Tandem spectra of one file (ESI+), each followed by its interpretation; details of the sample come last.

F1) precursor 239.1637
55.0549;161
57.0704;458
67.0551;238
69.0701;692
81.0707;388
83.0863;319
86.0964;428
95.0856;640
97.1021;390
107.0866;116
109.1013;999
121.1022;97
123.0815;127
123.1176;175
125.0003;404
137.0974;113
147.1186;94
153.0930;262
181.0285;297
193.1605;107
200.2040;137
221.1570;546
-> Fragments with one fitting formula: 123.1176 C9H15+, 123.0815 C8H11O+, 121.1022 C9H13+, 109.1013 C8H13+, 107.0866 C8H11+, 97.1021 C7H13+, 95.0856 C7H11+, 86.0964 C5H12N+, 83.0863 C6H11+, 81.0707 C6H9+, 69.0701 C5H9+, 67.0551 C5H7+, 57.0704 C4H9+, 55.0549 C4H7+. Possible markers: 86.0964 (leucine or isoleucine immonium). No formula scored well. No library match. tR 5.1 min.

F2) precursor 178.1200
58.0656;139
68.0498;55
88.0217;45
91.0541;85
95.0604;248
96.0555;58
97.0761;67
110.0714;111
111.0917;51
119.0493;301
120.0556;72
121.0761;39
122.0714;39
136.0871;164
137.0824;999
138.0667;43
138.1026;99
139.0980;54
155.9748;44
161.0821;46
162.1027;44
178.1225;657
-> Fragments with one fitting formula: 111.0917 C6H11N2+, 68.0498 C4H6N+, 58.0656 C3H8N+. No formula scored well. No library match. tR 5.6 min.

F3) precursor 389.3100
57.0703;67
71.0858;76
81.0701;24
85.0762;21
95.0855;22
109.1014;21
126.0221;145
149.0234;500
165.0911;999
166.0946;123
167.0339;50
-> Fragments with one fitting formula: 71.0858 C5H11+, 57.0703 C4H9+. No formula scored well. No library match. tR 5.8 min.

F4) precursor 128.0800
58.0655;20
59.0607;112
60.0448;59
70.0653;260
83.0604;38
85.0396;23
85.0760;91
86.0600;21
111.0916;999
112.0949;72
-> Ion formula probably C5H10N3O+. Much of the strong signal is not assigned to this ion. tR 7.7 min.

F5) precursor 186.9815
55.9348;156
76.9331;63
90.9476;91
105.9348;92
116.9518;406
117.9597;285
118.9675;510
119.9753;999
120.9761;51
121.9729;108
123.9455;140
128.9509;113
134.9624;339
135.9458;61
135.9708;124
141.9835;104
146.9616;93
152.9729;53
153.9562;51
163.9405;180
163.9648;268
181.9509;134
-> Reads as inorganic or metal-containing ion. tR 7.8 min.

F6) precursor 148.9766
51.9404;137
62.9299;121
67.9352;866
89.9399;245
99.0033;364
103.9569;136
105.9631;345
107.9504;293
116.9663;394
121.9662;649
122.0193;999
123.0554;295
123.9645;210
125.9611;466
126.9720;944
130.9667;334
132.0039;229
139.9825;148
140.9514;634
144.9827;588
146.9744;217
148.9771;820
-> Reads as inorganic or metal-containing ion. tR 8.3 min.

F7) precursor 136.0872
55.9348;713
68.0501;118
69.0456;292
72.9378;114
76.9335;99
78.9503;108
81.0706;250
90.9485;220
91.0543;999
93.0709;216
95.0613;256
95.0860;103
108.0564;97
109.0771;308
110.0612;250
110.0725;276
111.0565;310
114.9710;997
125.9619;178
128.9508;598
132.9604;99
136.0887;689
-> Ion formula probably C7H10N3+. The call may need more than this one scan. tR 8.6 min.

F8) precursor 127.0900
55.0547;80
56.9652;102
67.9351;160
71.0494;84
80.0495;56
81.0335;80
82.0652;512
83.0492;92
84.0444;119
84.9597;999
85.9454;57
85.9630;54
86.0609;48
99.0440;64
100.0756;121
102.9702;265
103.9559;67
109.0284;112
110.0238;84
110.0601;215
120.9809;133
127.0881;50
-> No formula scored well. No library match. tR 8.9 min.

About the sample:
Sample origin: Mus musculus
Instrument: Q Exactive
Study design: Atherosclerosis-prone Ldlr knockout mice on a high-fat diet were exposed to intermittent hypoxia and hypercapnia (modelling obstructive sleep apnea) or air. Feces were collected longitudinally over 6 weeks to compare gut metabolome changes between exposed and control mice.
Preparation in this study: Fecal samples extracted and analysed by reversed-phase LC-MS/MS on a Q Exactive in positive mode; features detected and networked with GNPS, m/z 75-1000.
This injection: material: feces; time: age 14 weeks; method: RPLC positive mode Q Exactive; genotype: Ldlr knockout; health: obstructive sleep apnea model; treatment: intermittent hypoxia and hypercapnia; medium: high-fat diet
Dataset: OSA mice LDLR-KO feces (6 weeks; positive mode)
